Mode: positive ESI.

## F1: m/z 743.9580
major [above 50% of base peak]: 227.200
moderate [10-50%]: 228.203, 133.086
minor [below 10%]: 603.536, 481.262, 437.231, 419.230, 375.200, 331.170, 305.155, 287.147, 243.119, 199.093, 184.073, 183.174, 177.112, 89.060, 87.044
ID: Fragments with one fitting formula: 133.086 C6H13O3+, 89.060 C4H9O2+. No confident formula. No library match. RT 415 s.

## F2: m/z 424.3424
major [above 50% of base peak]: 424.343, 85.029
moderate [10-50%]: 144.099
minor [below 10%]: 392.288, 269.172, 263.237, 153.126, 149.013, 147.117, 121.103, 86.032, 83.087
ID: Likely the lipid CAR 18:2 (C25H46NO4, [M]+). This scan alone may not settle the call. (p = 0.87). RT 432 s.
Peak formulas, by exact mass: 85.029 C4H5O2+; 147.117 C11H15+; 153.126 C10H17O+; 263.237 C18H31O+; 424.343 precursor

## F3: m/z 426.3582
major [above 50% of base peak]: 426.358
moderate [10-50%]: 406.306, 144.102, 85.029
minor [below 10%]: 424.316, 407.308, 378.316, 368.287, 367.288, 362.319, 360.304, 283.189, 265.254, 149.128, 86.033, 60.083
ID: Best ion formula, uncertain: C25H48NO4+. This scan alone may not settle the call. (p = 0.76). RT 452 s.
Peak formulas, by exact mass: 85.029 C4H5O2+; 144.102 C7H14NO2+; 283.189 C16H27O4+; 360.304 C24H40O2+•; 362.319 C24H42O2+•; 426.358 precursor

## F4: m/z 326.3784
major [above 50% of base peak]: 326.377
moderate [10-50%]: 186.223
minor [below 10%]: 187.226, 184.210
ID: The ion is C22H48N+. This scan alone may not settle the call. RT 475 s.

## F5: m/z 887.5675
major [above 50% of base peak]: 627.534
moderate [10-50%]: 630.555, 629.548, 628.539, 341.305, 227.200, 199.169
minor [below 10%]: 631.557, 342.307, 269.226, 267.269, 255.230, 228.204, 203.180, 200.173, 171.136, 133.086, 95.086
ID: Likely formula C47H83O13P ([M+H]+, ion C47H84O13P+). Class: Glycerophospholipids. This scan alone may not settle the call. (p = 0.87). RT 535 s.
Peak formulas, by exact mass: 199.169 C12H23O2+; 203.180 C15H23+; 227.200 C14H27O2+; 269.226 C20H29+; 341.305 C21H41O3+; 627.534 C41H71O4+; 629.548 C41H73O4+; 630.555 C41H74O4+•

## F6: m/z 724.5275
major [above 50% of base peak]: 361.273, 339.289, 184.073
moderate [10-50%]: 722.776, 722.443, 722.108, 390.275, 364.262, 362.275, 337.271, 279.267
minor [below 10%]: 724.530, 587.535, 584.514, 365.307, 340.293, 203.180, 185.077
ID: Best ion formula, uncertain: C39H76NNaO7P+. Another ion of the same compound would help confirm this. (p = 0.84). RT 584 s.
Peak formulas, by exact mass: 203.180 C15H23+; 337.271 C19H38NaO3+; 339.289 C21H39O3+; 587.535 C37H72NaO3+; 724.530 precursor

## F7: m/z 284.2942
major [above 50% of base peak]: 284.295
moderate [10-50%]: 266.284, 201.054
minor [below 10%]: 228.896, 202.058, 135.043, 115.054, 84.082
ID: Likely formula C18H37NO ([M+H]+, ion C18H38NO+). RT 585 s.

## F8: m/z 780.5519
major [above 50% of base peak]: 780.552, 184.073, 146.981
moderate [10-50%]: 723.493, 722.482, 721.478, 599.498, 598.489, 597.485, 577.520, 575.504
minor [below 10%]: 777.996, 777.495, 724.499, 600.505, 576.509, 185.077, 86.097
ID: Best ion formula, uncertain: C42H80NNaO8P+. Class: Glycerophospholipids. (p = 0.62). RT 626 s.
Peak formulas, by exact mass: 146.981 C2H5NaO4P+; 575.504 C37H67O4+; 577.520 C37H69O4+; 599.498 C37H68NaO4+; 721.478 C39H71NaO8P+; 723.493 C39H73NaO8P+; 780.552 precursor

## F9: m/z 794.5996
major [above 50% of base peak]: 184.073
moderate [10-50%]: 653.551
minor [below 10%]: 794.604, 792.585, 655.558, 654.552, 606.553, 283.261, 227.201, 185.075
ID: Likely the lipid PC O-38:5 (C46H84NO7P, [M+H]+). (p = 0.80). RT 633 s.
Peak formulas, by exact mass: 184.073 C5H15NO4P+; 794.604 precursor

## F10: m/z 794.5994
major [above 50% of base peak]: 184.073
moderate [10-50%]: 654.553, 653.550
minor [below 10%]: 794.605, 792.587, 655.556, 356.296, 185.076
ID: Likely the lipid PC O-38:5 (C46H84NO7P, [M+H]+). (p = 0.81). RT 641 s.
Peak formulas, by exact mass: 184.073 C5H15NO4P+; 794.605 precursor

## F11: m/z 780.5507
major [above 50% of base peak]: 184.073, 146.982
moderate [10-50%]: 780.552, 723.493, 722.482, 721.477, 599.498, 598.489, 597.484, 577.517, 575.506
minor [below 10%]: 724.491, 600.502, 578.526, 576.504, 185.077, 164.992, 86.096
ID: Best ion formula, uncertain: C42H80NNaO8P+. (p = 0.62). RT 661 s.
Peak formulas, by exact mass: 86.096 C5H12N+; 146.982 C2H5NaO4P+; 164.992 C2H7NaO5P+; 598.489 C33H70NNaO4P+; 599.498 C37H68NaO4+; 721.477 C39H71NaO8P+; 723.493 C39H73NaO8P+; 724.491 C38H72NNaO8P+; 780.552 precursor

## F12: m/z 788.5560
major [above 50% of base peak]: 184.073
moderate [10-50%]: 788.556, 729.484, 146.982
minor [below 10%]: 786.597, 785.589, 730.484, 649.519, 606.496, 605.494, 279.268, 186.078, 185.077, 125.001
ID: Best ion formula, uncertain: C44H80NNaO7P+. (p = 0.58). RT 668 s.
Peak formulas, by exact mass: 146.982 C2H5NaO4P+; 729.484 C41H71NaO7P+; 788.556 precursor

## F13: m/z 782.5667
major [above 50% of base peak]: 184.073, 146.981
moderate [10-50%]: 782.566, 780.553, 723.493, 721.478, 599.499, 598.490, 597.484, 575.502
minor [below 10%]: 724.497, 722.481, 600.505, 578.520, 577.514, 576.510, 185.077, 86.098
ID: Best ion formula, uncertain: C42H82NNaO8P+. Class: Glycerophospholipids. (p = 0.86). RT 671 s.
Peak formulas, by exact mass: 146.981 C2H5NaO4P+; 577.514 C35H70NaO4+; 599.499 C37H68NaO4+; 723.493 C39H73NaO8P+; 782.566 precursor

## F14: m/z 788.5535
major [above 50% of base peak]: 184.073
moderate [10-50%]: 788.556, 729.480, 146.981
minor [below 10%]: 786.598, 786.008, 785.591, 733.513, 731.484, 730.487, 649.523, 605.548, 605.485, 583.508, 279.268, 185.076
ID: Best ion formula, uncertain: C44H80NNaO7P+. This scan alone may not settle the call. (p = 0.64). RT 676 s.
Peak formulas, by exact mass: 146.981 C2H5NaO4P+; 729.480 C41H71NaO7P+; 788.556 precursor

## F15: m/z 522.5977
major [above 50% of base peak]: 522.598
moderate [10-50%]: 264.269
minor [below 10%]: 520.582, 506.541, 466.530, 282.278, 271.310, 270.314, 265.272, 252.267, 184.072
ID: Likely formula C36H75N ([M+H]+, ion C36H76N+). RT 682 s.

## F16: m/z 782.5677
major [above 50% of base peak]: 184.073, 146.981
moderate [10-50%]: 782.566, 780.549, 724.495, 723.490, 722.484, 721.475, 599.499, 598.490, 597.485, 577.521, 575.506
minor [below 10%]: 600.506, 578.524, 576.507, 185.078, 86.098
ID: Best ion formula, uncertain: C42H82NNaO8P+. Class: Glycerophospholipids. (p = 0.86). RT 689 s.
Peak formulas, by exact mass: 146.981 C2H5NaO4P+; 600.506 C33H72NNaO4P+; 723.490 C39H73NaO8P+; 782.566 precursor

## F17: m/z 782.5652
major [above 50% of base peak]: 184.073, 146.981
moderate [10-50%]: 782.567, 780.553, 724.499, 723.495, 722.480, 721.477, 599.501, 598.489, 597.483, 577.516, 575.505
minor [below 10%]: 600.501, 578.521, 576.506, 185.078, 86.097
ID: Best ion formula, uncertain: C42H82NNaO8P+. Class: Glycerophospholipids. (p = 0.86). RT 694 s.
Peak formulas, by exact mass: 146.981 C2H5NaO4P+; 598.489 C33H70NNaO4P+; 723.495 C39H73NaO8P+; 782.567 precursor

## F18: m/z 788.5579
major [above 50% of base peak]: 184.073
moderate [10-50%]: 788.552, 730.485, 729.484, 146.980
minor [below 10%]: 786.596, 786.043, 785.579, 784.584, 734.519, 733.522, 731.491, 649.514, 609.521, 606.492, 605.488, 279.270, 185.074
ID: Best ion formula, uncertain: C44H80NNaO7P+. Class: Glycerophospholipids. (p = 0.58). RT 694 s.
Peak formulas, by exact mass: 729.484 C41H71NaO7P+; 788.552 precursor

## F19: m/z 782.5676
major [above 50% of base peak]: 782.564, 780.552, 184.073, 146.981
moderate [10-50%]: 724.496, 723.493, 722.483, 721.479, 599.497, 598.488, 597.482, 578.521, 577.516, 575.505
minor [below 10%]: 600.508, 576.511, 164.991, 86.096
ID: Best ion formula, uncertain: C42H82NNaO8P+. (p = 0.86). RT 697 s.
Peak formulas, by exact mass: 86.096 C5H12N+; 146.981 C2H5NaO4P+; 164.991 C2H7NaO5P+; 723.493 C39H73NaO8P+; 782.564 precursor

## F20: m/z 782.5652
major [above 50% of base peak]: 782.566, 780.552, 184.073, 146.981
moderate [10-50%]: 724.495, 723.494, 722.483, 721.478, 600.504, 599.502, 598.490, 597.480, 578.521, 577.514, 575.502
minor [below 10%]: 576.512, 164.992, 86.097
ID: Best ion formula, uncertain: C42H82NNaO8P+. Class: Glycerophospholipids. (p = 0.86). RT 700 s.
Peak formulas, by exact mass: 86.097 C5H12N+; 146.981 C2H5NaO4P+; 164.992 C2H7NaO5P+; 577.514 C35H70NaO4+; 598.490 C33H70NNaO4P+; 723.494 C39H73NaO8P+; 782.566 precursor

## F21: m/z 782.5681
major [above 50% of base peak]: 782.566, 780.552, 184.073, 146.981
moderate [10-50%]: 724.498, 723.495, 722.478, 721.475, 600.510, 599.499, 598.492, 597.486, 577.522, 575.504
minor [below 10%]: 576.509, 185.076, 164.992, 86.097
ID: Best ion formula, uncertain: C42H82NNaO8P+. Class: Glycerophospholipids. (p = 0.86). RT 701 s.
Peak formulas, by exact mass: 86.097 C5H12N+; 146.981 C2H5NaO4P+; 164.992 C2H7NaO5P+; 723.495 C39H73NaO8P+; 782.566 precursor

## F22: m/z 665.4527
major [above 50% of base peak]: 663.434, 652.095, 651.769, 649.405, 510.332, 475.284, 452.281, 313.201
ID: Best ion formula, uncertain: C42H64O4P+. The selected precursor is its M+2 isotope peak. RT 702 s.

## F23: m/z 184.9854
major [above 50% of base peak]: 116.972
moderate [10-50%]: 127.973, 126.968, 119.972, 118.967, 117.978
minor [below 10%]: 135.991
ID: Reads as inorganic or metal-containing ion. (p = 0.80). RT 704 s.

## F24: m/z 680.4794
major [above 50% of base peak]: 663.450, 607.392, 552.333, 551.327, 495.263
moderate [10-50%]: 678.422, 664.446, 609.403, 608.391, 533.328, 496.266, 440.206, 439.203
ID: Best ion formula, uncertain: C42H67NO4P+. Class: Organic phosphoric acids and derivatives. (p = 0.86). RT 710 s.
Peak formulas, by exact mass: 439.203 C26H32O4P+; 495.263 C30H40O4P+; 551.327 C34H48O4P+; 552.333 C34H49O4P+•; 607.392 C38H56O4P+; 609.403 C38H58O4P+; 663.450 C42H64O4P+; 664.446 C41H63NO4P+

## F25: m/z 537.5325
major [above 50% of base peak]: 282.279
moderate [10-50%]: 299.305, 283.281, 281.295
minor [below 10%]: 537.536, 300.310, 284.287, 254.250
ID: Tentatively N-[2-(hexadecanoylamino)ethyl]hexadecanamide, CCCCCCCCCCCCCCCC(=O)NCCNC(=O)CCCCCCCCCCCCCCC or a related isomer (C34H68N2O2, [M+H]+). Class: Fatty Acyls. (p = 0.68). RT 717 s.
Peak formulas, by exact mass: 281.295 C18H37N2+; 282.279 C18H36NO+; 299.305 C18H39N2O+; 537.536 precursor
Possible structures for C34H68N2O2 [M+H]+ (probability): N-[2-(hexadecanoylamino)ethyl]hexadecanamide, CCCCCCCCCCCCCCCC(=O)NCCNC(=O)CCCCCCCCCCCCCCC (0.68); other (0.32)

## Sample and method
Source given for the study: food metagenome
Mass spectrometer: maXis
Preparation in this study: Standard ethanol extraction; C18 reversed-phase UHPLC; Bruker maXis Impact Q-TOF, positive polarity data-dependent MS/MS.
Method: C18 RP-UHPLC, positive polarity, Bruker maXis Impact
Material: honey maple turkey
Extract: ethanol
Project: GFOP - Food - Plate5 meat
